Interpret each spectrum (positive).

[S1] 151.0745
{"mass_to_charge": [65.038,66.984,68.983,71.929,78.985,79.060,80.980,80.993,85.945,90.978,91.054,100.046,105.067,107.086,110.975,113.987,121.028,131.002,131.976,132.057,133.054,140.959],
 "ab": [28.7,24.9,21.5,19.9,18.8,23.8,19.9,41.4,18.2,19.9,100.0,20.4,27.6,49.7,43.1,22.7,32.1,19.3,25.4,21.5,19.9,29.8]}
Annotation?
Tentative composition C9H11O2+. Some main peaks are unassigned, so the spectrum may be mixed. RT = 372 s

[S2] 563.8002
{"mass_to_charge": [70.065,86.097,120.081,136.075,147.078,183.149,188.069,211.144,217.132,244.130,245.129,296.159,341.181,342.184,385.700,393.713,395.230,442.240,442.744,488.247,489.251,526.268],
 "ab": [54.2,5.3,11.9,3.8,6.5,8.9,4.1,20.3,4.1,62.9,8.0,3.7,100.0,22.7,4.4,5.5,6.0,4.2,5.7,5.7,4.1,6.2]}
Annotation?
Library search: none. No confident formula. Low-mass fragments fit 120.081 C8H10N+, 86.097 C5H12N+, 70.065 C4H8N+. Commonly read as 70.065 (proline immonium), though other structures fit. RT = 283 s

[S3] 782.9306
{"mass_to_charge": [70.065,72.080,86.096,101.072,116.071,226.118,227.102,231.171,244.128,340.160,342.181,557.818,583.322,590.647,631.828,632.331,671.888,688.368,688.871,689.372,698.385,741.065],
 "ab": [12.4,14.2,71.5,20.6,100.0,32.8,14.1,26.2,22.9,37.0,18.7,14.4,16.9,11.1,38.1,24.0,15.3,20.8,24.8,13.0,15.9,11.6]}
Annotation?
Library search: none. No confident formula. Low-mass fragments fit 116.071 C5H10NO2+, 101.072 C4H9N2O+, 86.096 C5H12N+, 72.080 C4H10N+, 70.065 C4H8N+. Commonly read as 86.096 (leucine or isoleucine immonium), though other structures fit. RT = 338 s

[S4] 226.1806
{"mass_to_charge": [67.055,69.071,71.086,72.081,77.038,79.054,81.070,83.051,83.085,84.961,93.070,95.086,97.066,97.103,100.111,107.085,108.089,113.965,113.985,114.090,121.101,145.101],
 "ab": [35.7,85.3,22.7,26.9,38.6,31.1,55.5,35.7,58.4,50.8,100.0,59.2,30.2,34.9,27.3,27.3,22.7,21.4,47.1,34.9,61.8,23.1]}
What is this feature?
Tentative composition C13H24NO2+. RT = 356 s.
Fragment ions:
67.055 C5H7+
69.071 C5H9+
71.086 C5H11+
72.081 C4H10N+
77.038 C6H5+
79.054 C6H7+
81.070 C6H9+
83.085 C6H11+
93.070 C7H9+
95.086 C7H11+
97.066 C6H9O+
100.111 C6H14N+
107.085 C8H11+
121.101 C9H13+
145.101 C11H13+ (C2H11NO2 lost)

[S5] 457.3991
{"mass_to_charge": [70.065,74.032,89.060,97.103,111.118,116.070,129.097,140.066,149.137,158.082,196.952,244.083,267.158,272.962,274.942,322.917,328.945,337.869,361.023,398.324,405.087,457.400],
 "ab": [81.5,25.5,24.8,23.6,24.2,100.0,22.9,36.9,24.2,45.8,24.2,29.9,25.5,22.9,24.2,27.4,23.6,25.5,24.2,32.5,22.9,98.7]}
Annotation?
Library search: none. Ranked ion formulas (unconfirmed): C26H53N2O4+, score 0.17. Neutral losses: C3H9N to 398.324. Low-mass fragments fit 116.070 C5H10NO2+, 111.118 C8H15+, 97.103 C7H13+, 89.060 C4H9O2+, 70.065 C4H8N+. Commonly read as 89.060 (polyethylene glycol unit), 70.065 (proline immonium), though other structures fit. RT = 468 s

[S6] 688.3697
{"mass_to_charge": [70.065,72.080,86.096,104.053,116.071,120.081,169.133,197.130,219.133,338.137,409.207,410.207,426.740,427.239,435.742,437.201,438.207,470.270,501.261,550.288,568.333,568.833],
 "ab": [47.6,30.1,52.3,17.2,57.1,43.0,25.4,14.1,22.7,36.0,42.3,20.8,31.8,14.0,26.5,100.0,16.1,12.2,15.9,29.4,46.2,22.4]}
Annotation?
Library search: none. No confident formula. Low-mass fragments fit 120.081 C8H10N+, 116.071 C5H10NO2+, 86.096 C5H12N+, 72.080 C4H10N+, 70.065 C4H8N+. Commonly read as 120.081 (phenylalanine immonium), 86.096 (leucine or isoleucine immonium), 70.065 (proline immonium), though other structures fit. RT = 302 s

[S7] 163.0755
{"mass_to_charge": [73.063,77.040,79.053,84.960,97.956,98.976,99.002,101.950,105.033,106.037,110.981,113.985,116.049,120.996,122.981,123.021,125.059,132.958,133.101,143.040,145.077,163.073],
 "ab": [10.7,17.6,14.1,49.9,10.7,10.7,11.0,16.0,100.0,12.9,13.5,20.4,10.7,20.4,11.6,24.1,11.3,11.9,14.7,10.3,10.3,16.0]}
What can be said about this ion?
Likely formula C10H10O2 ([M+H]+, ion C10H11O2+). Some main peaks are unassigned, so the spectrum may be mixed. RT = 378 s

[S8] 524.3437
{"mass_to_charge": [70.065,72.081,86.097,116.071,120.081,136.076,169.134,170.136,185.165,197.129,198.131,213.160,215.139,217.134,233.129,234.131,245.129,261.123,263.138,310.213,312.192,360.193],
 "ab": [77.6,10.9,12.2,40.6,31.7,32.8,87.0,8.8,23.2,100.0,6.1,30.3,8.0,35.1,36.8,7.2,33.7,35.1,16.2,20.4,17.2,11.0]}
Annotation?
Tentatively CC(C)CC(NC(=O)C(N)C(C)C)C(=O)N1CCCC1C(=O)NC(C(=O)N1CCCC1C(=O)O)C(C)C or a related isomer (C26H45N5O6, [M+H]+). RT = 268 s.
Fragment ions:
70.065 C4H8N+
72.081 C4H10N+
86.097 C5H12N+
116.071 C5H10NO2+
120.081 C8H10N+
136.076 C8H10NO+
169.134 C9H17N2O+
185.165 C10H21N2O+
197.129 C10H17N2O2+
213.160 C11H21N2O2+
217.134 C13H17N2O+
233.129 C13H17N2O2+
245.129 C14H17N2O2+
261.123 C14H17N2O3+
310.213 C16H28N3O3+
312.192 C15H26N3O4+
360.193 C21H28O5+•
Possible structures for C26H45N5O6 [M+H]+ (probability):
CC(C)CC(NC(=O)C(N)C(C)C)C(=O)N1CCCC1C(=O)NC(C(=O)N1CCCC1C(=O)O)C(C)C 0.16
none of these 0.84

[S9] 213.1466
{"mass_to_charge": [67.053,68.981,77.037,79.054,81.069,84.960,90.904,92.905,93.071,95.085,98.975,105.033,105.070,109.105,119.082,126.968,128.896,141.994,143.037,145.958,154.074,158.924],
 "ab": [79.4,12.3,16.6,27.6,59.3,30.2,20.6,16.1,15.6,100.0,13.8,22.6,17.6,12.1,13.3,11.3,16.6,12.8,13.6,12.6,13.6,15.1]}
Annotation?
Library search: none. No confident formula. Neutral losses: C3H9N to 154.074. RT = 364 s

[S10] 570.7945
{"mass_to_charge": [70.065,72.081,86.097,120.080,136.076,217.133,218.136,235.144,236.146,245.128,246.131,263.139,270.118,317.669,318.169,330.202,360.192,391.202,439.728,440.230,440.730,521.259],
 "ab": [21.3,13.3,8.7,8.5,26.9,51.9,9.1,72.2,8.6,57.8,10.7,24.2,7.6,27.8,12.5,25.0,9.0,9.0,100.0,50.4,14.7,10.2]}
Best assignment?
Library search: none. No confident formula. Low-mass fragments fit 86.097 C5H12N+, 72.081 C4H10N+, 70.065 C4H8N+. Commonly read as 70.065 (proline immonium), though other structures fit. RT = 264 s

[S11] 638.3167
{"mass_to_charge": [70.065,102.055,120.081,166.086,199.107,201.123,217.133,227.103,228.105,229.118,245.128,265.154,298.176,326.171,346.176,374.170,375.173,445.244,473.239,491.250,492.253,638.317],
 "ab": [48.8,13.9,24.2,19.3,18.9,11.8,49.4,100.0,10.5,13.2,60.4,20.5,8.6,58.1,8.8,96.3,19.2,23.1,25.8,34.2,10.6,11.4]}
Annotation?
Likely formula C33H43N5O8 ([M+H]+, ion C33H44N5O8+). This scan alone may not settle the call. RT = 294 s.
Fragment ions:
70.065 C4H8N+
102.055 C4H8NO2+
120.081 C8H10N+
166.086 C9H12NO2+
199.107 C9H15N2O3+
201.123 C9H17N2O3+
227.103 C10H15N2O4+
245.128 C14H17N2O2+
298.176 C14H24N3O4+
326.171 C15H24N3O5+
445.244 C23H33N4O5+
638.317 C33H44N5O8+ (precursor)
Possible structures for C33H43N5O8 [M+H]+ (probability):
CC(C)C(NC(=O)C(CCC(=O)O)NC(=O)C1CCCN1C(=O)C(N)Cc1ccccc1)C(=O)NC(Cc1ccccc1)C(=O)O (in silico) 0.16
none of these 0.84

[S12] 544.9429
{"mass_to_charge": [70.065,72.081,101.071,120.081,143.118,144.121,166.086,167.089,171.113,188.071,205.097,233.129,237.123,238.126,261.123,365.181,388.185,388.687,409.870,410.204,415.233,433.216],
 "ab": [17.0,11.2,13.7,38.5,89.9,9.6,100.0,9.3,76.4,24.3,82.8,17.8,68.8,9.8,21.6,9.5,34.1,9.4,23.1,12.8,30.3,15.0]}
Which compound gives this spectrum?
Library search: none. No confident formula. Low-mass fragments fit 101.071 C4H9N2O+, 72.081 C4H10N+, 70.065 C4H8N+. Commonly read as 70.065 (proline immonium), though other structures fit. RT = 273 s

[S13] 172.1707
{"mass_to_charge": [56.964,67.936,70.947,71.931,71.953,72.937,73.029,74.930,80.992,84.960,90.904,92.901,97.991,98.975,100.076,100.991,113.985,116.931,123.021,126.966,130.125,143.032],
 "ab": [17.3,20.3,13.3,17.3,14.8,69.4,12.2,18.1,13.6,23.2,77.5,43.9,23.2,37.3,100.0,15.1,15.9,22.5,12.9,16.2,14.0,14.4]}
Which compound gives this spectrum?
Tentative composition C10H22NO+. This scan alone may not settle the call. Some main peaks are unassigned, so the spectrum may be mixed. RT = 406 s

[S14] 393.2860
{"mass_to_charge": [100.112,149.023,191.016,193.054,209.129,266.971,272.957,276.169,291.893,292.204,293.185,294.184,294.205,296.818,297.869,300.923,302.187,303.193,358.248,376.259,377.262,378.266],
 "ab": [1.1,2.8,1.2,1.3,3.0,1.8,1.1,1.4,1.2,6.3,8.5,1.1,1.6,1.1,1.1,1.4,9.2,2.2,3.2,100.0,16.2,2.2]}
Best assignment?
Tentatively CC(C)(C)C(=O)Nc1cc(NC(=O)C(C)(C)C)cc(NC(=O)C(C)(C)C)c1 (C21H33N3O3, [M+NH4]+). RT = 446 s.
Fragment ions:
292.204 C16H26N3O2+
293.185 C16H25N2O3+
376.259 C21H34N3O3+ (NH3 lost)
Possible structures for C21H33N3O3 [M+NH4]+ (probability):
CC(C)(C)C(=O)Nc1cc(NC(=O)C(C)(C)C)cc(NC(=O)C(C)(C)C)c1 0.66
N-[3,5-bis(2-methylbutanoylamino)phenyl]-2-methylbutanamide, CCC(C)C(=O)Nc1cc(NC(=O)C(C)CC)cc(NC(=O)C(C)CC)c1 0.05
none of these 0.29

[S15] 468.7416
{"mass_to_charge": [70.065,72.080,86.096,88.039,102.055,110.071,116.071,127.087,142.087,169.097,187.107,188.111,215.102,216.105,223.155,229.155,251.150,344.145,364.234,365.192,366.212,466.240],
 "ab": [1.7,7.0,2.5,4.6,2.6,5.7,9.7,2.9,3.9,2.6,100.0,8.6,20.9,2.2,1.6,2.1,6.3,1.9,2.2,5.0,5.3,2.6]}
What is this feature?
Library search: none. No confident formula. Low-mass fragments fit 116.071 C5H10NO2+, 72.080 C4H10N+. RT = 263 s

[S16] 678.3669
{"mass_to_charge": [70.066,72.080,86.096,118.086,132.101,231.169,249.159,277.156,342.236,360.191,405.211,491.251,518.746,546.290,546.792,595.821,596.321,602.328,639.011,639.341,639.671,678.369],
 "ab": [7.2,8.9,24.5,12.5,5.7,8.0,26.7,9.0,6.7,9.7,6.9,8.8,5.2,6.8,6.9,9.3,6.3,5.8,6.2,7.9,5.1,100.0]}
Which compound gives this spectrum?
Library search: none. No confident formula. Low-mass fragments fit 118.086 C5H12NO2+, 86.096 C5H12N+, 72.080 C4H10N+, 70.066 C4H8N+. Commonly read as 86.096 (leucine or isoleucine immonium), 70.066 (proline immonium), though other structures fit. RT = 319 s

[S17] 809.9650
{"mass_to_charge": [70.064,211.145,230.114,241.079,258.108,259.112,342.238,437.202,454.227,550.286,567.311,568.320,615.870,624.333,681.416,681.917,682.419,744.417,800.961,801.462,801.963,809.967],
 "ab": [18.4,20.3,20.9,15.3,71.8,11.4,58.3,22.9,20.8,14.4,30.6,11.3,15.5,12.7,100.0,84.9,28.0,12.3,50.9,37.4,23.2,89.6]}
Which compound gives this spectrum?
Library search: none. No confident formula. RT = 306 s

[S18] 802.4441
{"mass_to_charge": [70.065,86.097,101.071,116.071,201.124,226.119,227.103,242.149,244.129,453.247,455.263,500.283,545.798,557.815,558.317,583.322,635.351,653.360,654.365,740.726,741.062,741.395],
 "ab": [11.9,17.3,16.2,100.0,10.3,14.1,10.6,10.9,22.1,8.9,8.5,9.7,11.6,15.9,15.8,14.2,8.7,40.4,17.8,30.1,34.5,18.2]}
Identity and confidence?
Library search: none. No confident formula. Low-mass fragments fit 116.071 C5H10NO2+, 101.071 C4H9N2O+, 86.097 C5H12N+, 70.065 C4H8N+. Commonly read as 86.097 (leucine or isoleucine immonium), though other structures fit. RT = 327 s

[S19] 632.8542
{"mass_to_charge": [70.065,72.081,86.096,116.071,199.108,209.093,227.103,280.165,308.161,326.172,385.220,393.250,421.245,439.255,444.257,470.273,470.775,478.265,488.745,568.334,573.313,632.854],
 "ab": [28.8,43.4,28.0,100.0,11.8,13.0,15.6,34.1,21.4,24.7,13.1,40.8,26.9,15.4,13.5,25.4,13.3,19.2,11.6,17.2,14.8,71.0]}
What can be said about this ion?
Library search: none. No confident formula. Low-mass fragments fit 116.071 C5H10NO2+, 86.096 C5H12N+, 72.081 C4H10N+, 70.065 C4H8N+. Commonly read as 86.096 (leucine or isoleucine immonium), 70.065 (proline immonium), though other structures fit. RT = 276 s

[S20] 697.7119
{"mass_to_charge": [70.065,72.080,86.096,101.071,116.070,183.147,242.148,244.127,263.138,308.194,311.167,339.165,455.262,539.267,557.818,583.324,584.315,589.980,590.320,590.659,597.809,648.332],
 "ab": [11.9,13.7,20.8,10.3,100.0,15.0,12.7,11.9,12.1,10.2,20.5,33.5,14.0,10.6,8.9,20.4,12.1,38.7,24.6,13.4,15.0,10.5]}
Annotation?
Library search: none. No confident formula. Low-mass fragments fit 116.070 C5H10NO2+, 101.071 C4H9N2O+, 86.096 C5H12N+, 72.080 C4H10N+, 70.065 C4H8N+. Commonly read as 86.096 (leucine or isoleucine immonium), though other structures fit. RT = 343 s

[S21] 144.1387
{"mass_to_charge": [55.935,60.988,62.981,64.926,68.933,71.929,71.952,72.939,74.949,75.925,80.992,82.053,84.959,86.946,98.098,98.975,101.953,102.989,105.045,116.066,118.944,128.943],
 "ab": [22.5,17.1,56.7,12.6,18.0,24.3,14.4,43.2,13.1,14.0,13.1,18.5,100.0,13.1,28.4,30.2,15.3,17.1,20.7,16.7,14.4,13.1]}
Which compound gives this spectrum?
Tentative composition C8H18NO+. Some main peaks are unassigned, so the spectrum may be mixed. RT = 359 s

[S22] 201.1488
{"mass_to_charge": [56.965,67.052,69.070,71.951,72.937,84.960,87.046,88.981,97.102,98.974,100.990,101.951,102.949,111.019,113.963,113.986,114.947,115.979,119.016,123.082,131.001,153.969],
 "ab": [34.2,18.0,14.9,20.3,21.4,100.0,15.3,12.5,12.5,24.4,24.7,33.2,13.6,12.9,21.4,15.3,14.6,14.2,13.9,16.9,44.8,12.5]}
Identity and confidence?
Tentative composition C11H21O3+. Some main peaks are unassigned, so the spectrum may be mixed. RT = 386 s

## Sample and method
Source: Penicillium solitum
Mass spectrometer: impact
Treatment: monoculture (no partner)
Strain: 12
Medium: cheese curd agar
Dataset: Fungi IKproject pooledbiologicalreplicates MS2
